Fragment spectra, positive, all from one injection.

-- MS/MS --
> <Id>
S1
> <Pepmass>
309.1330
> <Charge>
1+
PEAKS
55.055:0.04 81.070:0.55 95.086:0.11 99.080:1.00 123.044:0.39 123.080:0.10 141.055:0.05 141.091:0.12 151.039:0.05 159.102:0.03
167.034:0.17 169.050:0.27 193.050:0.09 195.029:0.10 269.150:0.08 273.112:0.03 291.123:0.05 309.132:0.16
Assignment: [M+H]+ of C16H20O6; best candidate, uncertain: 11-Hydroxycurvularin, CC1CCCC(O)CC(=O)c2c(O)cc(O)cc2CC(=O)O1. (p = 0.67). RT 3.3 min.
Chance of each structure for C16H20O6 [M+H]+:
  11-Hydroxycurvularin, CC1CCCC(O)CC(=O)c2c(O)cc(O)cc2CC(=O)O1 67%
  Curvulone C, CC1CCCC(CC(=O)c2c(O)cc(O)cc2CC(=O)O)O1 9%
  Sumalactone D, CC(O)C1CCCCC(=O)c2c(O)cc(O)cc2CC(=O)O1 4%
  other 20%
Annotated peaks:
  309.132: C16H21O6+ (precursor)
  291.123: C16H19O5+
  195.029: C9H7O5+
  193.050: C10H9O4+
  169.050: C8H9O4+
  167.034: C8H7O4+
  151.039: C8H7O3+
  141.091: C8H13O2+
  141.055: C7H9O3+
  123.080: C8H11O+
  123.044: C7H7O2+
  99.080: C6H11O+
  95.086: C7H11+
  81.070: C6H9+

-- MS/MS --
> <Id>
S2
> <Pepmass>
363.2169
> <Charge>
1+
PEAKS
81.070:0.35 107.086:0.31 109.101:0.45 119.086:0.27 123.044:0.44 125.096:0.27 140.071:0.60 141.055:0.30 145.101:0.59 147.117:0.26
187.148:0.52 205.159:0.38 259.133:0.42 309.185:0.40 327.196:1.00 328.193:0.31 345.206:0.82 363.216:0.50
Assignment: Ion C21H31O5+, likely [M+H]+ of C21H30O5; structure open. (p = 0.74). RT 3.5 min.
Annotated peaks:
  363.216: C21H31O5+ (precursor)
  345.206: C21H29O4+
  327.196: C21H27O3+
  309.185: C21H25O2+
  259.133: C16H19O3+
  205.159: C14H21O+
  187.148: C14H19+
  147.117: C11H15+
  145.101: C11H13+
  141.055: C7H9O3+
  125.096: C8H13O+
  123.044: C7H7O2+
  119.086: C9H11+
  109.101: C8H13+
  107.086: C8H11+
  81.070: C6H9+

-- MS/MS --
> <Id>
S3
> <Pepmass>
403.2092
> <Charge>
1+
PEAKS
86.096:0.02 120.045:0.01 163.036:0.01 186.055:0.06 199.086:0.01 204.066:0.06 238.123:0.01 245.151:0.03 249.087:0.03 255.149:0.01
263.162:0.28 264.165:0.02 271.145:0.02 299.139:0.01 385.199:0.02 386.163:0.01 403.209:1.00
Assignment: Ion C21H32NaO6+, likely [M+Na]+ of C21H32O6; structure open. This scan alone may not settle the call. (p = 0.79). RT 3.6 min.
Chance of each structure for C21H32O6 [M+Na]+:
  Tricycloalterfurene C, CC(=CC1CC2(C)OC3=C(CC2O1)C(=O)CCC3O)CCC(O)C(C)(C)O 11%
  Tricycloalterfurene D, CC(=CC1CC2(C)OC3=C(CC2O1)C(=O)C(O)CC3)CCC(O)C(C)(C)O 11%
  CC1CC(=O)C2=C(O1)OC1(C)CCC3(O)C(C)(C)C(O)CC(O)C3(C)C1C2 5%
  other 73%
Annotated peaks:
  403.209: C21H32NaO6+ (precursor)
  385.199: C21H30NaO5+
  263.162: C14H24NaO3+
  245.151: C14H22NaO2+

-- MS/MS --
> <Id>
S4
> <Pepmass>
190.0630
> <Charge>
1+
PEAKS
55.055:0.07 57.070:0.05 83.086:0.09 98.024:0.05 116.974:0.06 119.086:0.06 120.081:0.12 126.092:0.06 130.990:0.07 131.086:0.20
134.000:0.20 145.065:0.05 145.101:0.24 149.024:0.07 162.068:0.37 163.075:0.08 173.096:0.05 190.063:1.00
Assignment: Ion C8H13ClNO2+, likely [M+H]+ of C8H12ClNO2; structure open. This scan alone may not settle the call. (p = 0.72). RT 3.6 min.
Annotated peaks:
  190.063: C8H13ClNO2+ (precursor)
  162.068: C7H13ClNO+
  134.000: C4H5ClNO2+
  130.990: C5H4ClO2+
  126.092: C7H12NO+
  120.081: C8H10N+
  116.974: C4H2ClO2+
  98.024: C4H4NO2+
  83.086: C6H11+
  57.070: C4H9+
  55.055: C4H7+

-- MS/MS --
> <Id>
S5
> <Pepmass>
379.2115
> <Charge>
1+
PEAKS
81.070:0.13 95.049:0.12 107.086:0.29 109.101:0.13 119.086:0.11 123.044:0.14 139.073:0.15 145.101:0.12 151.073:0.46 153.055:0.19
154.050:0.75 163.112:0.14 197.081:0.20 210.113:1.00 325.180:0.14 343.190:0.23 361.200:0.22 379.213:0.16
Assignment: Ion C21H31O6+, likely [M+H]+ of C21H30O6; structure open. (p = 0.77). RT 3.7 min.
Annotated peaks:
  379.213: C21H31O6+ (precursor)
  361.200: C21H29O5+
  343.190: C21H27O4+
  325.180: C21H25O3+
  197.081: C10H13O4+
  163.112: C11H15O+
  153.055: C8H9O3+
  145.101: C11H13+
  123.044: C7H7O2+
  119.086: C9H11+
  109.101: C8H13+
  107.086: C8H11+
  95.049: C6H7O+
  81.070: C6H9+

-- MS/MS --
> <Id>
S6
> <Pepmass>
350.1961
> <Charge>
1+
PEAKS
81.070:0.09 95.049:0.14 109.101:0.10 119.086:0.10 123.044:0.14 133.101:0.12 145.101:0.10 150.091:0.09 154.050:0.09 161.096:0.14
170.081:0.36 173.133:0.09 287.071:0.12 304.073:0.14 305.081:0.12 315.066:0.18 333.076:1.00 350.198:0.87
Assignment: Ion formula probably C19H28NO5+. RT 3.7 min.

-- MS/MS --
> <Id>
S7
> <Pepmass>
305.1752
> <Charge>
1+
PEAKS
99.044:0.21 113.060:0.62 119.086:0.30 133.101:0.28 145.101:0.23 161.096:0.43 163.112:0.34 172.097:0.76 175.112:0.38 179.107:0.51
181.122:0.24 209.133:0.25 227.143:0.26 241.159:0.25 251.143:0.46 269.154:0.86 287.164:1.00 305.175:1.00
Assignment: Ion C18H25O4+, likely [M+H]+ of C18H24O4; structure open. (p = 0.82). RT 3.7 min.
Annotated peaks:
  305.175: C18H25O4+ (precursor)
  287.164: C18H23O3+
  269.154: C18H21O2+
  251.143: C18H19O+
  241.159: C17H21O+
  227.143: C16H19O+
  209.133: C16H17+
  181.122: C11H17O2+
  179.107: C11H15O2+
  175.112: C12H15O+
  163.112: C11H15O+
  161.096: C11H13O+
  145.101: C11H13+
  133.101: C10H13+
  119.086: C9H11+
  113.060: C6H9O2+
  99.044: C5H7O2+

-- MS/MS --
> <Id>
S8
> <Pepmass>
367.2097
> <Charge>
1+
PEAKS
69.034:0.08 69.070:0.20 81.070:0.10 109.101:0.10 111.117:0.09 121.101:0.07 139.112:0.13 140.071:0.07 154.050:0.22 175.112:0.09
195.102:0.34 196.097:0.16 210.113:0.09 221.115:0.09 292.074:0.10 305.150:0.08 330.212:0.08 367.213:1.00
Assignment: Small ions: 154.050 C7H8NO3+, 140.071 C7H10NO2+, 139.112 C9H15O+, 111.117 C8H15+, 109.101 C8H13+, 81.070 C6H9+, 69.070 C5H9+, 69.034 C4H5O+. RT 3.7 min.

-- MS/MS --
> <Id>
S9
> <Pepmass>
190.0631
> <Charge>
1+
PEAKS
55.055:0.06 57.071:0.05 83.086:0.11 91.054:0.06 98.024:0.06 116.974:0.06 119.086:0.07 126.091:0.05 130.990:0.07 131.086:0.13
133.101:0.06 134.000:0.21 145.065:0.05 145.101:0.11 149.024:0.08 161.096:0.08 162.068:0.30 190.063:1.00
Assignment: Ion C8H13ClNO2+, likely [M+H]+ of C8H12ClNO2; structure open. This scan alone may not settle the call. (p = 0.72). RT 3.8 min.
Annotated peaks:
  190.063: C8H13ClNO2+ (precursor)
  162.068: C7H13ClNO+
  134.000: C4H5ClNO2+
  130.990: C5H4ClO2+
  126.091: C7H12NO+
  116.974: C4H2ClO2+
  98.024: C4H4NO2+
  91.054: C7H7+
  83.086: C6H11+
  57.071: C4H9+
  55.055: C4H7+

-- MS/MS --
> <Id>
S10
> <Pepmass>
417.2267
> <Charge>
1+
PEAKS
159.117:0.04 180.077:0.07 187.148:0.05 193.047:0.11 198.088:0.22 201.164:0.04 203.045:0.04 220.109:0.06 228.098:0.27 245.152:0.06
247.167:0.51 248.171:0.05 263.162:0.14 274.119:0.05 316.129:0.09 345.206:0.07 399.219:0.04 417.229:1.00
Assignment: Small ions: 159.117 C12H15+. RT 3.8 min.

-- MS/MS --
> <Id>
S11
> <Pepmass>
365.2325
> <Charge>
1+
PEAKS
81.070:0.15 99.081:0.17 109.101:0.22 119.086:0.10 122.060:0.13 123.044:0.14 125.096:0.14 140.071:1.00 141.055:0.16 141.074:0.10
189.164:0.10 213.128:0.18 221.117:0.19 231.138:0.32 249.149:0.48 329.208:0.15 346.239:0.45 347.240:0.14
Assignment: Ion C21H33O5+, likely [M+H]+ of C21H32O5; structure open. (p = 0.94). RT 3.8 min.
Annotated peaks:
  249.149: C15H21O3+
  231.138: C15H19O2+
  221.117: C13H17O3+
  189.164: C14H21+
  141.055: C7H9O3+
  125.096: C8H13O+
  123.044: C7H7O2+
  119.086: C9H11+
  109.101: C8H13+
  99.081: C6H11O+
  81.070: C6H9+

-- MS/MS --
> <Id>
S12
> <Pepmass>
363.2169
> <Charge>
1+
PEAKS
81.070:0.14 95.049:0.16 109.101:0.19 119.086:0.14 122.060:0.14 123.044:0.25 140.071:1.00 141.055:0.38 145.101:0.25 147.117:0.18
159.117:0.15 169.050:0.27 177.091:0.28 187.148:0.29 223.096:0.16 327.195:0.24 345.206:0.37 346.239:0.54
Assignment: Ion C21H31O5+, likely [M+H]+ of C21H30O5; structure open. (p = 0.80). RT 3.8 min.
Annotated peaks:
  345.206: C21H29O4+
  327.195: C21H27O3+
  223.096: C12H15O4+
  187.148: C14H19+
  177.091: C11H13O2+
  169.050: C8H9O4+
  159.117: C12H15+
  147.117: C11H15+
  145.101: C11H13+
  141.055: C7H9O3+
  123.044: C7H7O2+
  119.086: C9H11+
  109.101: C8H13+
  95.049: C6H7O+
  81.070: C6H9+

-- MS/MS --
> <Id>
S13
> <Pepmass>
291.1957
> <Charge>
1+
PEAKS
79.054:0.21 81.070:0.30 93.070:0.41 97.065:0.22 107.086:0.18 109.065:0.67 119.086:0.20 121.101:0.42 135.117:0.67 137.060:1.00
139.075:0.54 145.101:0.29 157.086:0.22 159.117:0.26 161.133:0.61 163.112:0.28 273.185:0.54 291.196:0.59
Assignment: A weak lead: FA 18:5;O, C18H26O3, [M+H]+. (p = 0.53). RT 3.8 min.
Annotated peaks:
  291.196: C18H27O3+ (precursor)
  273.185: C18H25O2+
  163.112: C11H15O+
  161.133: C12H17+
  159.117: C12H15+
  157.086: C8H13O3+
  145.101: C11H13+
  139.075: C8H11O2+
  137.060: C8H9O2+
  135.117: C10H15+
  119.086: C9H11+
  109.065: C7H9O+
  107.086: C8H11+
  97.065: C6H9O+
  93.070: C7H9+
  81.070: C6H9+
  79.054: C6H7+

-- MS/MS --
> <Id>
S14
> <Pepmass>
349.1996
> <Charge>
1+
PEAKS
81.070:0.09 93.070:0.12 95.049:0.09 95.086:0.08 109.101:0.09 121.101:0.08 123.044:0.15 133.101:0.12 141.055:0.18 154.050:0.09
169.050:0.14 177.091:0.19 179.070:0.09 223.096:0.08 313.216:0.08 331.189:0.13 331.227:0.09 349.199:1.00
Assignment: Ion C18H30NaO5+, likely [M+Na]+ of C18H30O5; structure open. This scan alone may not settle the call. (p = 0.86). RT 3.8 min.
Chance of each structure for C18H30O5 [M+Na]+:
  2,3-Dinor-PGE1, CCCCCC(O)C=CC1C(O)CC(=O)C1CCCCC(=O)O 6%
  16-D1c-PhytoP, CCC(O)C=CC1C(=O)CC(O)C1CCCCCCCC(=O)O 6%
  other 88%
Annotated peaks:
  349.199: C18H30NaO5+ (precursor)
  331.189: C18H28NaO4+
  223.096: C12H15O4+
  179.070: C10H11O3+
  177.091: C11H13O2+
  169.050: C8H9O4+
  141.055: C7H9O3+
  133.101: C10H13+
  123.044: C7H7O2+
  109.101: C8H13+
  95.086: C7H11+
  95.049: C6H7O+
  93.070: C7H9+
  81.070: C6H9+

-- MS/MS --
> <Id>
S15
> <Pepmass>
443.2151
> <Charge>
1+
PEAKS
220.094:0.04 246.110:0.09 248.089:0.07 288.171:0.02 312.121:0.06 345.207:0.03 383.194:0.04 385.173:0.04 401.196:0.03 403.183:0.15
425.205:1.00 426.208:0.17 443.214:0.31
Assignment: Ion C22H32N2NaO6+, likely [M+Na]+ of C22H32N2O6; structure open. (p = 0.83). RT 3.8 min.
Annotated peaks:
  443.214: C22H32N2NaO6+ (precursor)
  425.205: C22H30N2NaO5+
  383.194: C20H28N2NaO4+
  312.121: C16H19NNaO4+
  248.089: C11H15NNaO4+
  246.110: C12H17NNaO3+

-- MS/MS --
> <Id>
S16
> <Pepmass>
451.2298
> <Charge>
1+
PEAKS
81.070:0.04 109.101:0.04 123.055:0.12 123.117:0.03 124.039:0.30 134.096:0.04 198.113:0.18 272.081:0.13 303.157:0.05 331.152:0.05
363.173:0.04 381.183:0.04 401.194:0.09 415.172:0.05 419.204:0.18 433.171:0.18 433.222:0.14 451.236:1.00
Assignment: Mass differences fit CH4O to 419.204. Small ions: 134.096 C9H12N+, 124.039 C6H6NO2+, 123.117 C9H15+, 123.055 C6H7N2O+, 109.101 C8H13+, 81.070 C6H9+. RT 3.9 min.

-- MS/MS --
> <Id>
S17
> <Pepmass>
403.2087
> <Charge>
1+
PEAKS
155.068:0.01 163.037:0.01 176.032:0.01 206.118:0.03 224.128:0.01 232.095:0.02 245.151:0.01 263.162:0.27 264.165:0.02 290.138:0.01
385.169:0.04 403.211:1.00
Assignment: Ion C21H32NaO6+, likely [M+Na]+ of C21H32O6; structure open. (p = 0.84). RT 3.9 min.
Annotated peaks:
  403.211: C21H32NaO6+ (precursor)
  263.162: C14H24NaO3+
  155.068: C6H12NaO3+

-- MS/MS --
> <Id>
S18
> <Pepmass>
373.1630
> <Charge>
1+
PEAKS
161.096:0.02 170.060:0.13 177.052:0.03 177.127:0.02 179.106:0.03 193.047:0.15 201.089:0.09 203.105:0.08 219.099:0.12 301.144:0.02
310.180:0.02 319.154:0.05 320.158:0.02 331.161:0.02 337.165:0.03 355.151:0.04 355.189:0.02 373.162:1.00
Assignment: Ion C19H26NaO6+, likely [M+Na]+ of C19H26O6; structure open. (p = 0.88). RT 3.9 min.
Annotated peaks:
  373.162: C19H26NaO6+ (precursor)
  355.151: C19H24NaO5+
  337.165: C18H25O6+
  319.154: C18H23O5+
  301.144: C18H21O4+
  219.099: C11H16NaO3+
  203.105: C11H16NaO2+
  201.089: C11H14NaO2+
  193.047: C8H10NaO4+
  179.106: C11H15O2+
  177.127: C12H17O+
  177.052: C8H10NaO3+
  161.096: C11H13O+

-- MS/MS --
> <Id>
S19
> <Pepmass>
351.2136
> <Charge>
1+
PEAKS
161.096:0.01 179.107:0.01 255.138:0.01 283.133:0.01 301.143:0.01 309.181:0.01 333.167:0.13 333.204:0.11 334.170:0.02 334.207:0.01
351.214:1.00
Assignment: Ion C18H32NaO5+, likely [M+Na]+ of C18H32O5; structure open. RT 4.0 min.

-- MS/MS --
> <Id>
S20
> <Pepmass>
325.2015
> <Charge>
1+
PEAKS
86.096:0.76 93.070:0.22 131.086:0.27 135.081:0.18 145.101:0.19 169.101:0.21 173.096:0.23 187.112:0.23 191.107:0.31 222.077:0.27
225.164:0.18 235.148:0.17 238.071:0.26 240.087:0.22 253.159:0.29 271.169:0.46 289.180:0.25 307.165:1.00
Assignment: Mass differences fit 2 H2O to 289.180, 3 H2O to 271.169. Small ions: 145.101 C11H13+, 135.081 C9H11O+, 131.086 C10H11+, 93.070 C7H9+, 86.096 C5H12N+. RT 4.0 min.

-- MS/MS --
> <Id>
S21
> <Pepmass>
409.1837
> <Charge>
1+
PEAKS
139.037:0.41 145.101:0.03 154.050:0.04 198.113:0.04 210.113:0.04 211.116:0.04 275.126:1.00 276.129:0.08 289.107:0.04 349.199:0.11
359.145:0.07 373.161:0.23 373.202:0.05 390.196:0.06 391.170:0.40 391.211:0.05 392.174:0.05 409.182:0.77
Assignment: Ion C19H30NaO8+, likely [M+Na]+ of C19H30O8; structure open. (p = 0.81). RT 4.0 min.
Annotated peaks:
  409.182: C19H30NaO8+ (precursor)
  289.107: C16H17O5+
  275.126: C14H20NaO4+
  139.037: C5H8NaO3+

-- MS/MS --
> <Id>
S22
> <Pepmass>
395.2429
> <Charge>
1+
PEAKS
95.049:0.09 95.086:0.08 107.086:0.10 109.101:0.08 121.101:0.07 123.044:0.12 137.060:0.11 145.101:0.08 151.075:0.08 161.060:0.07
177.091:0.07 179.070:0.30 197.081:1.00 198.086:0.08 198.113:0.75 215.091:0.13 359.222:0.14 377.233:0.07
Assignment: Ion formula probably C22H35O6+. (p = 0.61). RT 4.1 min.
Annotated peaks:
  377.233: C22H33O5+
  359.222: C22H31O4+
  215.091: C10H15O5+
  197.081: C10H13O4+
  179.070: C10H11O3+
  177.091: C11H13O2+
  161.060: C10H9O2+
  151.075: C9H11O2+
  145.101: C11H13+
  137.060: C8H9O2+
  123.044: C7H7O2+
  109.101: C8H13+
  107.086: C8H11+
  95.086: C7H11+
  95.049: C6H7O+

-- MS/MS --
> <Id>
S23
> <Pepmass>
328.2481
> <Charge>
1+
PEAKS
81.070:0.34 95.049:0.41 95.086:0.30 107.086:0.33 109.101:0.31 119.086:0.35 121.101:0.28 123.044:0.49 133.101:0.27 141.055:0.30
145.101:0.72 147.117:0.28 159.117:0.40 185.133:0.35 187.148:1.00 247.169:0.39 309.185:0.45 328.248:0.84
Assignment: Ion C18H34NO4+, likely [M+NH4]+ of C18H30O4; structure open. (p = 0.72). RT 4.1 min.
Annotated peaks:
  328.248: C18H34NO4+ (precursor)
  247.169: C16H23O2+
  159.117: C12H15+
  147.117: C11H15+
  145.101: C11H13+
  141.055: C7H9O3+
  133.101: C10H13+
  123.044: C7H7O2+
  119.086: C9H11+
  109.101: C8H13+
  107.086: C8H11+
  95.086: C7H11+
  95.049: C6H7O+
  81.070: C6H9+

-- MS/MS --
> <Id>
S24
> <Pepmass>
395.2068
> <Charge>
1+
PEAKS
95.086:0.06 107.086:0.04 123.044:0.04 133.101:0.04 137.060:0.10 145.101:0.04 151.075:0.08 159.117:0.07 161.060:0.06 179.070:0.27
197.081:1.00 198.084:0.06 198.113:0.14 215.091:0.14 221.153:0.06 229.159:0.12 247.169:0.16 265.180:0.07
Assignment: Ion C21H31O7+, likely [M+H]+ of C21H30O7; structure open. This scan alone may not settle the call. (p = 0.85). RT 4.1 min.
Chance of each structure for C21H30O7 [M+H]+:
  Emerone C, Cc1oc(=O)c2c(c1C)OC1(C)C(C2)C(C)C(C)(O)OC1C(O)C(=O)C(C)C 31%
  other 69%
Annotated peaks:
  265.180: C16H25O3+
  247.169: C16H23O2+
  229.159: C16H21O+
  221.153: C14H21O2+
  215.091: C10H15O5+
  197.081: C10H13O4+
  179.070: C10H11O3+
  161.060: C10H9O2+
  159.117: C12H15+
  151.075: C9H11O2+
  145.101: C11H13+
  137.060: C8H9O2+
  133.101: C10H13+
  123.044: C7H7O2+
  107.086: C8H11+
  95.086: C7H11+

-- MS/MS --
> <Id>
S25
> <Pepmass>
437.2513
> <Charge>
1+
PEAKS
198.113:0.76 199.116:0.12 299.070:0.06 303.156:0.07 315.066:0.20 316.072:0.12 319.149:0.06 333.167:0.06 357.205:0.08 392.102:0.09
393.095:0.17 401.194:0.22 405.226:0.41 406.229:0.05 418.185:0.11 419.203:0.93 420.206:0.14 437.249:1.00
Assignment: Ion formula probably C22H38NaO7+. This ion alone may not settle the call. RT 4.1 min.

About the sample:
Species: Alternaria
MS platform: Q Exactive
Method: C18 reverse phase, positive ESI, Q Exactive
Time: 3 weeks
Material: fungal culture extract
Extract: ethyl acetate
Title: Chemical and Genetic Fungal Diversity
